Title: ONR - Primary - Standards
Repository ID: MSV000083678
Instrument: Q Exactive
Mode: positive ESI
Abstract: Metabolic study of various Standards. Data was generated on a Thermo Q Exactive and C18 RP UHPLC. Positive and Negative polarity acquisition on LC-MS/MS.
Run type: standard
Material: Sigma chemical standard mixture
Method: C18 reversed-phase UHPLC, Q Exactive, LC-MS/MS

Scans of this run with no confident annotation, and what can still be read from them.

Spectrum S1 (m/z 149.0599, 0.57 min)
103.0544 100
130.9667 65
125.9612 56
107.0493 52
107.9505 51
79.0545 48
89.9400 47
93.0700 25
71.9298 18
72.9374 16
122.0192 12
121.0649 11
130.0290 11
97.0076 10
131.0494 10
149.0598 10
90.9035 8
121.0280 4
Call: Ion C9H9O2+, likely [M+H]+ of C9H8O2; structure open.

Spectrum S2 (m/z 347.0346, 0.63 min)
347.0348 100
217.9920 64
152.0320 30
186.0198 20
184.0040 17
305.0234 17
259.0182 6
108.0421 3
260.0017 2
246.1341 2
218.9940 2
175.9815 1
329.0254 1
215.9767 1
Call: Likely N,N'-Diacetyl-L-cystine, CC(=O)NC(CSSCC(NC(C)=O)C(=O)O)C(=O)O (C10H16N2O6S2, [M+Na]+). Likely class: Carboxylic acids and derivatives. Estimated probability 0.70.
Peak assignments: 108.0421: C4H7NNaO+ | 152.0320: C5H7NNaO3+ | 186.0198: C5H9NNaO3S+ | 217.9920: C5H9NNaO3S2+ | 259.0182: C7H12N2NaO3S2+ (loss of C3H4O3) | 305.0234: C8H14N2NaO5S2+ (loss of C2H2O) | 347.0348: C10H16N2NaO6S2+ precursor
Structure candidates for C10H16N2O6S2 [M+Na]+, most likely first: N,N'-Diacetyl-L-cystine, CC(=O)NC(CSSCC(NC(C)=O)C(=O)O)C(=O)O, p=0.70 | none of these, p=0.30

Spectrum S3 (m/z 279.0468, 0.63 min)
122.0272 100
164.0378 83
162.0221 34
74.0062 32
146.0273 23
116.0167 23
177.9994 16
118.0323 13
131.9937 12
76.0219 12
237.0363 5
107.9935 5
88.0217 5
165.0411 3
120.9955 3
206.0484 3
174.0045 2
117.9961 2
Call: Ion C9H15N2O4S2+, likely [M+H]+ of C9H14N2O4S2; structure open. Likely class: Carboxylic acids and derivatives. Estimated probability 0.70.
Peak assignments: 74.0062: C2H4NS+ | 76.0219: C2H6NS+ | 88.0217: C3H6NS+ | 107.9935: C2H6NS2+ | 116.0167: C4H6NOS+ | 118.0323: C4H8NOS+ | 122.0272: C3H8NO2S+ | 131.9937: C4H6NS2+ | 146.0273: C5H8NO2S+ | 162.0221: C5H8NO3S+ | 164.0378: C5H10NO3S+ | 177.9994: C5H8NO2S2+ | 237.0363: C7H13N2O3S2+ (loss of C2H2O)

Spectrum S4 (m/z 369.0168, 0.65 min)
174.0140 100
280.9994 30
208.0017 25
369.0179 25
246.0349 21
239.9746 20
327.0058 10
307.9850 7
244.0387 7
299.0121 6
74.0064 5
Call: Mass differences fit C2H2O to 327.0058, C5H7NO3 to 239.9746.

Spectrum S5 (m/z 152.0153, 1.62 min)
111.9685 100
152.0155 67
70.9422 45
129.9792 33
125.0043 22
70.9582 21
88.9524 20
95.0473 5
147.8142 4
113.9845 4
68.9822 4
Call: Likely inorganic or metal-containing ion. Estimated probability 0.65.

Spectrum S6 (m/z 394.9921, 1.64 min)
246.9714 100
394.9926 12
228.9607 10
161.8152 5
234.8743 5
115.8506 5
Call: Likely inorganic or metal-containing ion. Estimated probability 0.65.

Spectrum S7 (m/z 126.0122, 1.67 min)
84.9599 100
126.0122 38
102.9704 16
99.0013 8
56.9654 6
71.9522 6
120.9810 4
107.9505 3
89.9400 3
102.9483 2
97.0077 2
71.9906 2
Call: Likely inorganic or metal-containing ion. Estimated probability 0.80.

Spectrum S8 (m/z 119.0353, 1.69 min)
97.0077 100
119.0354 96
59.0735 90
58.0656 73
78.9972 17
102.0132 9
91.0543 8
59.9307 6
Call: Unassigned.

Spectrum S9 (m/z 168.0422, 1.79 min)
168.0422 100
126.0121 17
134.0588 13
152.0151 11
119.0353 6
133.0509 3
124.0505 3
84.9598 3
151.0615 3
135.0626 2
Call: No confident match or formula.

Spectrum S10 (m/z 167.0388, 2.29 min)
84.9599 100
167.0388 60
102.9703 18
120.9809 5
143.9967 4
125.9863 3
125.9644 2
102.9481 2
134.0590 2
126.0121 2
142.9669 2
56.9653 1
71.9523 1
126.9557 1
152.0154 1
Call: Tentative composition C6H7N4S+. The call may need more than this one scan. Some main peaks are unassigned, so the spectrum may be mixed.

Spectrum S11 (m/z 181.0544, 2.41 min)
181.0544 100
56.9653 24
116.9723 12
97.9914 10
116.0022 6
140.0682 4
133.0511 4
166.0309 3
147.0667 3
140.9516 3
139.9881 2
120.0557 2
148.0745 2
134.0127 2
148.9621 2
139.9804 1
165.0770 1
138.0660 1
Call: Mass differences fit H2S to 147.0667, CH4S to 133.0511.

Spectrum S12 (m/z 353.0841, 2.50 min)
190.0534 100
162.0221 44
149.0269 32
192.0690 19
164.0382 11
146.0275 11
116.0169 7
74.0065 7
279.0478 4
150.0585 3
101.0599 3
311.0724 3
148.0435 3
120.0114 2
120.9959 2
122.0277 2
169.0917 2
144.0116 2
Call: Ion C12H21N2O6S2+, likely [M+H]+ of C12H20N2O6S2; structure open. Likely class: Carboxylic acids and derivatives. Estimated probability 0.88.
Peak assignments: 74.0065: C2H4NS+ | 116.0169: C4H6NOS+ | 146.0275: C5H8NO2S+ | 149.0269: C5H9O3S+ | 162.0221: C5H8NO3S+ | 164.0382: C5H10NO3S+ | 190.0534: C7H12NO3S+ | 192.0690: C7H14NO3S+ | 279.0478: C9H15N2O4S2+ (loss of C3H6O2)
Structure candidates for C12H20N2O6S2 [M+H]+, most likely first: CCOC(=O)C(CSSCC(NC(C)=O)C(=O)O)NC(C)=O (in silico), p=0.13 | COC(=O)C(CSSCC(NC(C)=O)C(=O)OC)NC(C)=O, p=0.06 | CC(=O)NC(CSSC(C)(C)C(NC(C)=O)C(=O)O)C(=O)O, p=0.04 | none of these, p=0.77

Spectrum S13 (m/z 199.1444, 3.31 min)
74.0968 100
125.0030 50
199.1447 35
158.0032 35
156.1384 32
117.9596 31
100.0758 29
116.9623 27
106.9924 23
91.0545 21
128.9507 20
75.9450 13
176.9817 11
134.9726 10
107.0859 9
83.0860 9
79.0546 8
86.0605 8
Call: Tentative composition C10H19N2O2+.

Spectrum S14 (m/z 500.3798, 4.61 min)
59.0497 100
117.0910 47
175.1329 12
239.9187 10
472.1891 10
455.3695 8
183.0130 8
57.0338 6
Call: Likely PPG (8), CC(O)COC(C)COC(C)COC(C)COC(C)COC(C)COC(C)COC(C)CO (C24H50O9, [M+NH4]+). Likely class: Organooxygen compounds. Estimated probability 0.71.
Peak assignments: 57.0338: C3H5O+ | 59.0497: C3H7O+ | 117.0910: C6H13O2+ | 175.1329: C9H19O3+ | 183.0130: C4H7O8+
Structure candidates for C24H50O9 [M+NH4]+, most likely first: PPG (8), CC(O)COC(C)COC(C)COC(C)COC(C)COC(C)COC(C)COC(C)CO, p=0.71 | CC(O)COC(C)COC(C)COC(C)COCC(C)OCC(C)OCC(C)OCC(C)O, p=0.06 | none of these, p=0.23

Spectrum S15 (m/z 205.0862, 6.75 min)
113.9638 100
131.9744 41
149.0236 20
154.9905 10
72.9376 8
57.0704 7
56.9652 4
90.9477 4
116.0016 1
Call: Tentative composition C12H13O3+. The call may need more than this one scan. Some main peaks are unassigned, so the spectrum may be mixed.

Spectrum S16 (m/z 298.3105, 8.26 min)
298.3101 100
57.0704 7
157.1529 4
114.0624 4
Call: Ion formula C19H40NO+; adduct and structure open.

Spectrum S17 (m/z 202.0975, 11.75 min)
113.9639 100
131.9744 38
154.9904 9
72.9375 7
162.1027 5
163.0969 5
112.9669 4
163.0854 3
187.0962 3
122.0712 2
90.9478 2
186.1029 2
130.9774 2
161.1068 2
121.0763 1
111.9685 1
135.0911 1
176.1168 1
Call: Unknown.

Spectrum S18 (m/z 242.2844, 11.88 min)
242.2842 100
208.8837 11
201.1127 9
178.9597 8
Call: Ion formula C16H36N+; adduct and structure open.

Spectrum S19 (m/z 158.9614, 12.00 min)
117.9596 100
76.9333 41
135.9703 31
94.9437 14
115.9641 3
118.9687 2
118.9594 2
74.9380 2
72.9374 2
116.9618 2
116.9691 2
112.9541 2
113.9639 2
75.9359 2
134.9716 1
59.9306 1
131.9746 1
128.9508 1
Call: Likely inorganic or metal-containing ion. Estimated probability 0.80.
